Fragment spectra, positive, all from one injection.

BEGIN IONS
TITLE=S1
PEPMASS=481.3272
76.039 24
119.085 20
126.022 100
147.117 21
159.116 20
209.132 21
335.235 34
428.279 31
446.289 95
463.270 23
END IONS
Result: Best ion formula, uncertain: C26H45N2O6+. It comes off at 5.4 min.
Assigned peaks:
76.039 C2H6NO2+
119.085 C9H11+
147.117 C11H15+
159.116 C12H15+
209.132 C16H17+
428.279 C26H38NO4+ loss of 2 H2O + NH3
446.289 C26H40NO5+ loss of H2O + NH3

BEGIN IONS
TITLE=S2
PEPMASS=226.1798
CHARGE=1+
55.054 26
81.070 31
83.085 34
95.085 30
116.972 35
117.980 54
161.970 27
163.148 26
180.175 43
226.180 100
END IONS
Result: Best ion formula, uncertain: C13H24NO2+. It comes off at 5.5 min.
Structure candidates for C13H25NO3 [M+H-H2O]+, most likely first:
11% 13-amino-13-oxotridecanoic acid, NC(=O)CCCCCCCCCCCC(=O)O (in silico)
89% something else
Assigned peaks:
55.054 C4H7+
81.070 C6H9+
83.085 C6H11+
95.085 C7H11+
163.148 C12H19+ loss of CH5NO2
180.175 C12H22N+ loss of CH2O2
226.180 C13H24NO2+ precursor

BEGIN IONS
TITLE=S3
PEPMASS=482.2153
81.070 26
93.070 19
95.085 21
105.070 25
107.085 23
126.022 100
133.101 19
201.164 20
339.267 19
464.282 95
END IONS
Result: Small ions: 133.101 C10H13+, 107.085 C8H11+, 105.070 C8H9+, 95.085 C7H11+, 93.070 C7H9+, 81.070 C6H9+. It comes off at 5.4 min.

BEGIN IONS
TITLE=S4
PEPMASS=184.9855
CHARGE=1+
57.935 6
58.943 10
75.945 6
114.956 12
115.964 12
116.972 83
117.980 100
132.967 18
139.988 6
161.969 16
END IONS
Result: Likely inorganic or metal-containing ion. It comes off at 5.4 min.

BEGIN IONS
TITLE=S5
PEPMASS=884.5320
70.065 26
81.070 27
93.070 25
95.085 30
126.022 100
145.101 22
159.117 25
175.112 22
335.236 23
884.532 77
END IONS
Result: Best ion formula, uncertain: C42H82N3O12S2+. Another ion of the same compound would help confirm this. It comes off at 5.3 min.
Assigned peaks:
70.065 C4H8N+
81.070 C6H9+
93.070 C7H9+
95.085 C7H11+
126.022 C2H8NO3S+
145.101 C11H13+
159.117 C12H15+
175.112 C12H15O+
884.532 C42H82N3O12S2+ precursor

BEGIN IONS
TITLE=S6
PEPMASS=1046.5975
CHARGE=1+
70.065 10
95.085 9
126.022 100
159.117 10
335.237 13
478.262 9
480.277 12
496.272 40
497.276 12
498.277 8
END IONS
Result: Small ions: 159.117 C12H15+, 95.085 C7H11+, 70.065 C4H8N+. It comes off at 5.3 min.

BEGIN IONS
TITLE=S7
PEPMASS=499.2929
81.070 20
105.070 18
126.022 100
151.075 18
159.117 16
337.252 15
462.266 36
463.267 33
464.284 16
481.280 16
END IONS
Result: Small ions: 159.117 C12H15+, 151.075 C9H11O2+, 105.070 C8H9+, 81.070 C6H9+. It comes off at 5.4 min.

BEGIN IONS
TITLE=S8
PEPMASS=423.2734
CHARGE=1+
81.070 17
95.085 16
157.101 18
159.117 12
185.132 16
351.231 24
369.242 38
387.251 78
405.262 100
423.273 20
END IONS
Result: C24H39O6+; most likely C24H38O6 as [M+H]+. No structure assigned. Class: Steroids and steroid derivatives. It comes off at 5.4 min.
Structure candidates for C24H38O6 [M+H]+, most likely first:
16% CC(CCC(=O)O)C1CCC2C3C(O)CC4CC(O)CCC4(C)C3C(=O)C(O)C12C
13% CC(CCC(=O)O)C1CCC2C3C(=O)C(O)C4CC(O)CCC4(C)C3CC(O)C12C
71% something else
Assigned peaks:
81.070 C6H9+
95.085 C7H11+
157.101 C12H13+
159.117 C12H15+
185.132 C14H17+
351.231 C24H31O2+ loss of H8O4
369.242 C24H33O3+ loss of 3 H2O
405.262 C24H37O5+ loss of H2O
423.273 C24H39O6+ precursor

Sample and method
Organism: Mus musculus
MS platform: Q Exactive
Material: gallbladder
Genotype: wild type
Extract: 70% methanol
Dataset: BAAT knockout mouse metabolome
